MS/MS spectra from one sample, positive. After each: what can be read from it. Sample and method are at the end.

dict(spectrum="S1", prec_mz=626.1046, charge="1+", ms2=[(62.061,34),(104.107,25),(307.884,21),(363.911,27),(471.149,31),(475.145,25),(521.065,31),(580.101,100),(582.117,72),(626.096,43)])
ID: Neutral losses: CO2 to 582.117, CH2O2 to 580.101. By mass alone: 104.107 C5H14NO+. Possible markers: 104.107 (choline). Elutes at 1174 s.

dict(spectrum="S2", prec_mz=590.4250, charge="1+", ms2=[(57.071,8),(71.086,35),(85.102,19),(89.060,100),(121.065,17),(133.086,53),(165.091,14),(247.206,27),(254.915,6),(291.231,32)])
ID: Fragments: 247.206 C17H27O+, 71.086 C5H11+. [M+NH4]+ of C31H56O9; a weak lead is CCCCCCCCCc1ccc(OCCOCCOCCOCCOCCOCCOCCOCCO)cc1 or something close to it. Class: Phenol ethers. Elutes at 1174 s.
Chance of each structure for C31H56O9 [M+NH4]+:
- 0.42 CCCCCCCCCc1ccc(OCCOCCOCCOCCOCCOCCOCCOCCO)cc1
- 0.07 CCCCCCC(C)(C)c1ccc(OCCOCCOCCOCCOCCOCCOCCOCCO)cc1
- 0.03 CCC(C)CCC(CC)c1ccc(OCCOCCOCCOCCOCCOCCOCCOCCO)cc1
- 0.48 none of these

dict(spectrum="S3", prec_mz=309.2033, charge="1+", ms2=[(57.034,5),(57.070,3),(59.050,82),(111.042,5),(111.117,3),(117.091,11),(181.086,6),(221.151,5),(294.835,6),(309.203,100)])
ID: Fragment formulas: 117.091 C6H13O2+, 111.042 C4H8NaO2+, 59.050 C3H7O+. Tentatively 2,2,4-Trimethyl-1,3-pentadienol diisobutyrate, CC(C)C(=O)OCC(C)(C)C(OC(=O)C(C)C)C(C)C (C16H30O4, [M+Na]+). Elutes at 1175 s.
Chance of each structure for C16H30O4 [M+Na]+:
- 0.52 2,2,4-Trimethyl-1,3-pentadienol diisobutyrate, CC(C)C(=O)OCC(C)(C)C(OC(=O)C(C)C)C(C)C
- 0.48 none of these

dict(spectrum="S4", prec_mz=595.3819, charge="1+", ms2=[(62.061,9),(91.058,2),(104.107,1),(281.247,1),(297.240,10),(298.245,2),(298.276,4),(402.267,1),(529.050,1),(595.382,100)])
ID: The ion is C31H56NaO9+. Another ion of the same compound would help confirm this. Elutes at 1175 s.

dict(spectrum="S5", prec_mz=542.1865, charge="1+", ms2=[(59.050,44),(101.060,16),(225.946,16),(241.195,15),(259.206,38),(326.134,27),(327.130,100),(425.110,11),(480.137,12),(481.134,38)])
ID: By mass alone: 101.060 C5H9O2+. Elutes at 1175 s.

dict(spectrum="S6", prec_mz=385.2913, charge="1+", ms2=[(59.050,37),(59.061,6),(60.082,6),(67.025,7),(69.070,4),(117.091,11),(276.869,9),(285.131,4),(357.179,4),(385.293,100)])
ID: By mass alone: 117.091 C6H13O2+, 69.070 C5H9+, 59.061 C2H7N2+. Elutes at 1176 s.

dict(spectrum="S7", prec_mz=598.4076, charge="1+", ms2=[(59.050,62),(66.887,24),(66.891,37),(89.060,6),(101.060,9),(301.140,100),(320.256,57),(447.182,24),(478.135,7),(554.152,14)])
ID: By mass alone: 101.060 C5H9O2+, 89.060 C4H9O2+. Elutes at 1179 s.

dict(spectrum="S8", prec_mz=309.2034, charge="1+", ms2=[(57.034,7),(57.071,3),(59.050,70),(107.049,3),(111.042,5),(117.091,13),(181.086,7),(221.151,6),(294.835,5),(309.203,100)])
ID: Assigned ions: 117.091 C6H13O2+, 59.050 C3H7O+, 57.034 C3H5O+. Tentatively 2,2,4-Trimethyl-1,3-pentadienol diisobutyrate, CC(C)C(=O)OCC(C)(C)C(OC(=O)C(C)C)C(C)C (C16H30O4, [M+Na]+). Elutes at 1180 s.
Chance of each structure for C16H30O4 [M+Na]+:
- 0.52 2,2,4-Trimethyl-1,3-pentadienol diisobutyrate, CC(C)C(=O)OCC(C)(C)C(OC(=O)C(C)C)C(C)C
- 0.48 none of these

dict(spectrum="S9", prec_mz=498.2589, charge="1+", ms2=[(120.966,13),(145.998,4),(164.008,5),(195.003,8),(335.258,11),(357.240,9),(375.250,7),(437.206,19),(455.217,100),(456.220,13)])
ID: Fragments: 335.258 C19H36NaO3+, 195.003 C3H9NaO6P+, 164.008 C2H8NNaO4P+. The ion is C23H42NNaO7P+. Elutes at 1180 s.

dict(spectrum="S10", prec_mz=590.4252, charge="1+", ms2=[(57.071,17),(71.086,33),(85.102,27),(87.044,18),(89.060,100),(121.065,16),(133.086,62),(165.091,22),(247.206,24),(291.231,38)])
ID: Fragment formulas: 247.206 C17H27O+, 165.091 C10H13O2+, 87.044 C4H7O2+, 85.102 C6H13+, 71.086 C5H11+, 57.071 C4H9+. [M+NH4]+ of C31H56O9; a weak lead is CCCCCCCCCc1ccc(OCCOCCOCCOCCOCCOCCOCCOCCO)cc1 or something close to it. Class: Phenol ethers. Elutes at 1180 s.
Chance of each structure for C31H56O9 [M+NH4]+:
- 0.42 CCCCCCCCCc1ccc(OCCOCCOCCOCCOCCOCCOCCOCCO)cc1
- 0.07 CCCCCCC(C)(C)c1ccc(OCCOCCOCCOCCOCCOCCOCCOCCO)cc1
- 0.03 CCC(C)CCC(CC)c1ccc(OCCOCCOCCOCCOCCOCCOCCOCCO)cc1
- 0.48 none of these

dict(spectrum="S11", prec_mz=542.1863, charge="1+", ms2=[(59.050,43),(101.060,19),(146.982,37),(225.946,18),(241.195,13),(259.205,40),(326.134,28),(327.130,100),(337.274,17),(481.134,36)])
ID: By mass alone: 101.060 C5H9O2+. Elutes at 1181 s.

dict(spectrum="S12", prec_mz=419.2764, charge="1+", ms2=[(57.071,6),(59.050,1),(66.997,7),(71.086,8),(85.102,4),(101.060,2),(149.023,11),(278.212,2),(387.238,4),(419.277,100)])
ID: By mass alone: 149.023 C8H5O3+, 101.060 C5H9O2+, 85.102 C6H13+, 71.086 C5H11+. Possible markers: 149.023 (phthalate). Elutes at 1181 s.

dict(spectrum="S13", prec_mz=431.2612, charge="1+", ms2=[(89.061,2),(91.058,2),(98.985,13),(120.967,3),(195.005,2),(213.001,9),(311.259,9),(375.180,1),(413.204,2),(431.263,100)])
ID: Likely formula C20H40O8 ([M+Na]+, ion C20H40NaO8+). Another ion of the same compound would help confirm this. Elutes at 1182 s.

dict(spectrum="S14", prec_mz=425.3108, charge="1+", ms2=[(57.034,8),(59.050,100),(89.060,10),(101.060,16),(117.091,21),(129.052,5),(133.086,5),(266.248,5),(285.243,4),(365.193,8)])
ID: Fragments: 117.091 C6H13O2+, 59.050 C3H7O+. [M+H]+ of C21H44O8, probably PPG (7), CC(O)COC(C)COC(C)COC(C)COC(C)COC(C)COC(C)CO. Class: Organooxygen compounds. Elutes at 1182 s.
Chance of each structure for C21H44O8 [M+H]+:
- 0.70 PPG (7), CC(O)COC(C)COC(C)COC(C)COC(C)COC(C)COC(C)CO
- 0.30 none of these

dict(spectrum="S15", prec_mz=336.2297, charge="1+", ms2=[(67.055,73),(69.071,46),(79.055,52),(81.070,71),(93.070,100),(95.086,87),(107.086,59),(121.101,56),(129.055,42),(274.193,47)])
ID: By mass alone: 121.101 C9H13+, 107.086 C8H11+, 95.086 C7H11+, 93.070 C7H9+, 81.070 C6H9+. Elutes at 1182 s.

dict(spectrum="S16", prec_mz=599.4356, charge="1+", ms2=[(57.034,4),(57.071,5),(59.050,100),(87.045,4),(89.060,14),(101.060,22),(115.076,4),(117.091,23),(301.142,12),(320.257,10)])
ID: Main product ions: 117.091 C6H13O2+, 59.050 C3H7O+. [M+H]+ of C30H62O11; a weak lead is CC(O)COC(C)COC(C)COC(C)COC(C)COCC(C)OCC(C)OCC(C)OCC(C)OCC(C)O or something close to it. Class: Organooxygen compounds. Elutes at 1183 s.
Chance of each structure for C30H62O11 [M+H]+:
- 0.30 PPG (10), CC(O)COC(C)COC(C)COC(C)COC(C)COC(C)COC(C)COC(C)COC(C)COC(C)CO
- 0.13 CC(O)COC(C)COC(C)COC(C)COC(C)COCC(C)OCC(C)OCC(C)OCC(C)OCC(C)O
- 0.57 none of these

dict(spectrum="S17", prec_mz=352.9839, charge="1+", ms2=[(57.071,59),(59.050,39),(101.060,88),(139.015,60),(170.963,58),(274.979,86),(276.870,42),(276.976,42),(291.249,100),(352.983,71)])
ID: By mass alone: 101.060 C5H9O2+. Elutes at 1184 s.

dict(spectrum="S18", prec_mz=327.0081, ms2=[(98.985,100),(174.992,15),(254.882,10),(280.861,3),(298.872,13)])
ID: Tentative composition C9H19Cl3O4P+. Elutes at 1185 s.

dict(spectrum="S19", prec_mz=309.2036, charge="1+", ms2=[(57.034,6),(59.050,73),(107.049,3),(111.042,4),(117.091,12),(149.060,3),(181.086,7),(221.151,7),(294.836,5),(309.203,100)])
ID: Peaks explained: 221.151 C12H22NaO2+, 117.091 C6H13O2+, 111.042 C4H8NaO2+, 107.049 C7H7O+, 59.050 C3H7O+, 57.034 C3H5O+. Tentatively 2,2,4-Trimethyl-1,3-pentadienol diisobutyrate, CC(C)C(=O)OCC(C)(C)C(OC(=O)C(C)C)C(C)C (C16H30O4, [M+Na]+). Elutes at 1186 s.
Chance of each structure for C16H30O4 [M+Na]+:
- 0.52 2,2,4-Trimethyl-1,3-pentadienol diisobutyrate, CC(C)C(=O)OCC(C)(C)C(OC(=O)C(C)C)C(C)C
- 0.48 none of these

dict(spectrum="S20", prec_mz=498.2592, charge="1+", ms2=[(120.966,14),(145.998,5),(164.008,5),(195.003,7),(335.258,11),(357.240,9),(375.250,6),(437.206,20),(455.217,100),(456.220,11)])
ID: Main product ions: 335.258 C19H36NaO3+, 195.003 C3H9NaO6P+. The ion is C23H42NNaO7P+. Elutes at 1186 s.

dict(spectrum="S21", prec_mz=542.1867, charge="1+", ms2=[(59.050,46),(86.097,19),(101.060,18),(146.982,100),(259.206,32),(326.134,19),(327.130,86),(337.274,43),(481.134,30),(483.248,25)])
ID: By mass alone: 101.060 C5H9O2+, 86.097 C5H12N+. Elutes at 1186 s.

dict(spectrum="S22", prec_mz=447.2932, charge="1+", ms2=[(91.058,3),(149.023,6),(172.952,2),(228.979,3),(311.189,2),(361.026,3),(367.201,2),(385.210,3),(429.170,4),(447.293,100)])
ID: The ion is C21H44NaO8+. Another ion of the same compound would help confirm this. Elutes at 1186 s.

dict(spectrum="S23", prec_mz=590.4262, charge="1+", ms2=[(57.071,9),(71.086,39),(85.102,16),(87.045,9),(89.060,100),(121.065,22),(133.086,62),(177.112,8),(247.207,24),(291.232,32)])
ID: Assigned ions: 247.207 C17H27O+, 121.065 C8H9O+, 85.102 C6H13+, 71.086 C5H11+. [M+NH4]+ of C31H56O9; a weak lead is CCCCCCCCCc1ccc(OCCOCCOCCOCCOCCOCCOCCOCCO)cc1 or something close to it. Class: Phenol ethers. Elutes at 1187 s.
Chance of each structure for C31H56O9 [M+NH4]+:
- 0.42 CCCCCCCCCc1ccc(OCCOCCOCCOCCOCCOCCOCCOCCO)cc1
- 0.07 CCCCCCC(C)(C)c1ccc(OCCOCCOCCOCCOCCOCCOCCOCCO)cc1
- 0.03 CCC(C)CCC(CC)c1ccc(OCCOCCOCCOCCOCCOCCOCCOCCO)cc1
- 0.48 none of these

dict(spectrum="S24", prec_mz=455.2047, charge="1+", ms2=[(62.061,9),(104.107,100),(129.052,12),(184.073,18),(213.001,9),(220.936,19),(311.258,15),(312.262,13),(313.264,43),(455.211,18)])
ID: By mass alone: 104.107 C5H14NO+. Possible markers: 104.107 (choline). Elutes at 1187 s.

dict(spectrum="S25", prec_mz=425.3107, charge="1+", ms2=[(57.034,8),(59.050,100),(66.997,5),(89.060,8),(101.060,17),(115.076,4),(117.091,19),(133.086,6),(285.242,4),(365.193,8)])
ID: Main product ions: 117.091 C6H13O2+, 101.060 C5H9O2+, 59.050 C3H7O+. [M+H]+ of C21H44O8, probably PPG (7), CC(O)COC(C)COC(C)COC(C)COC(C)COC(C)COC(C)CO. Class: Organooxygen compounds. Elutes at 1188 s.
Chance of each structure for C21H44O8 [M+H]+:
- 0.71 PPG (7), CC(O)COC(C)COC(C)COC(C)COC(C)COC(C)COC(C)CO
- 0.29 none of these

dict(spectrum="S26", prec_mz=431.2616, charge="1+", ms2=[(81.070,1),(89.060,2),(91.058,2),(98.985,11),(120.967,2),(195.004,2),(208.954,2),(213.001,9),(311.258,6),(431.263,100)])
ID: Likely formula C20H40O8 ([M+Na]+, ion C20H40NaO8+). Class: Carboxylic acids and derivatives. Another ion of the same compound would help confirm this. Elutes at 1189 s.

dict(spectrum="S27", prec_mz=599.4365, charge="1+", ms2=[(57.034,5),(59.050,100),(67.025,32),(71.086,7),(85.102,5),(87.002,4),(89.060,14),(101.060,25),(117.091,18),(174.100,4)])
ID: Assigned ions: 117.091 C6H13O2+, 101.060 C5H9O2+, 89.060 C4H9O2+, 85.102 C6H13+, 71.086 C5H11+, 59.050 C3H7O+. [M+H]+ of C30H62O11; a weak lead is CC(O)COC(C)COC(C)COC(C)COC(C)COCC(C)OCC(C)OCC(C)OCC(C)OCC(C)O or something close to it. Class: Organooxygen compounds. Elutes at 1189 s.
Chance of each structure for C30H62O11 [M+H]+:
- 0.30 PPG (10), CC(O)COC(C)COC(C)COC(C)COC(C)COC(C)COC(C)COC(C)COC(C)COC(C)CO
- 0.13 CC(O)COC(C)COC(C)COC(C)COC(C)COCC(C)OCC(C)OCC(C)OCC(C)OCC(C)O
- 0.57 none of these

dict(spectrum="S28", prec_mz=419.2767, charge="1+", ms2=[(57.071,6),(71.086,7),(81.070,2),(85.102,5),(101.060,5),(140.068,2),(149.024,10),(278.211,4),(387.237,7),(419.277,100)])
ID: By mass alone: 149.024 C8H5O3+, 101.060 C5H9O2+, 85.102 C6H13+, 81.070 C6H9+, 71.086 C5H11+. Possible markers: 149.024 (phthalate). Elutes at 1189 s.

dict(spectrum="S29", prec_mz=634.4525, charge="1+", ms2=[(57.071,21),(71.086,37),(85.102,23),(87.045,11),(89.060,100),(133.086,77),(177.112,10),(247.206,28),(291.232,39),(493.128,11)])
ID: Fragment formulas: 133.086 C6H13O3+, 89.060 C4H9O2+. Tentatively Nonoxynol-9, CCCCCCCCCc1ccc(OCCOCCOCCOCCOCCOCCOCCOCCOCCO)cc1 (C33H60O10, [M+NH4]+). Elutes at 1189 s.
Chance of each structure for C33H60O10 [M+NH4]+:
- 0.52 Nonoxynol-9, CCCCCCCCCc1ccc(OCCOCCOCCOCCOCCOCCOCCOCCOCCO)cc1
- 0.08 CCCCCCC(C)(C)c1ccc(OCCOCCOCCOCCOCCOCCOCCOCCOCCO)cc1
- 0.06 CCC(C)CC(C)(CC)c1ccc(OCCOCCOCCOCCOCCOCCOCCOCCOCCO)cc1
- 0.06 CCC(C)CCC(CC)c1ccc(OCCOCCOCCOCCOCCOCCOCCOCCOCCO)cc1
- 0.28 none of these

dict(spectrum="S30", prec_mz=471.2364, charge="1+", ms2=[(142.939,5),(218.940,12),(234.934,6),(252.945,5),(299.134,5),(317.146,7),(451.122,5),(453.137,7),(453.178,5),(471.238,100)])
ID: Not annotated. Elutes at 1191 s.

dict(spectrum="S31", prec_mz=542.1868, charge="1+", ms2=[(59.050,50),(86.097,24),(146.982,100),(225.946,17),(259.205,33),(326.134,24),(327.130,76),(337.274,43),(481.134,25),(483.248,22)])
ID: By mass alone: 86.097 C5H12N+. Elutes at 1192 s.

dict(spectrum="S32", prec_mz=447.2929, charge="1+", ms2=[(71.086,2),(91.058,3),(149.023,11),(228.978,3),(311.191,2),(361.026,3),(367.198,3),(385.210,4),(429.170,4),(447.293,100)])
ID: The ion is C21H44NaO8+. Another ion of the same compound would help confirm this. Elutes at 1192 s.

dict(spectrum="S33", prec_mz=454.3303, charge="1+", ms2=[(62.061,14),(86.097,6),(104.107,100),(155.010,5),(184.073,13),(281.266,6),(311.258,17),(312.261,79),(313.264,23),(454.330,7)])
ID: Main product ions: 104.107 C5H14NO+, 62.061 C2H8NO+. Tentatively the lipid LPC O-14:0 (C22H48NO6P, [M+H]+). Elutes at 1193 s.

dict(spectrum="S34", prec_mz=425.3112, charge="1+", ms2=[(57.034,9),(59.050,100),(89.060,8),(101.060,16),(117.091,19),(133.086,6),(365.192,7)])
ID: Peaks explained: 133.086 C6H13O3+, 117.091 C6H13O2+, 101.060 C5H9O2+, 89.060 C4H9O2+, 59.050 C3H7O+, 57.034 C3H5O+. [M+H]+ of C21H44O8, probably PPG (7), CC(O)COC(C)COC(C)COC(C)COC(C)COC(C)COC(C)CO. Class: Organooxygen compounds. Elutes at 1193 s.
Chance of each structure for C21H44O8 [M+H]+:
- 0.71 PPG (7), CC(O)COC(C)COC(C)COC(C)COC(C)COC(C)COC(C)CO
- 0.29 none of these

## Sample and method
Sample origin: Bathymodiolus gladius
Instrument: Q Exactive
Preparation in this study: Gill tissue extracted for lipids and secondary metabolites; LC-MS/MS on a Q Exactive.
Material: gill tissue
Title: Bathymodiolus comp
Keywords: metabolomics
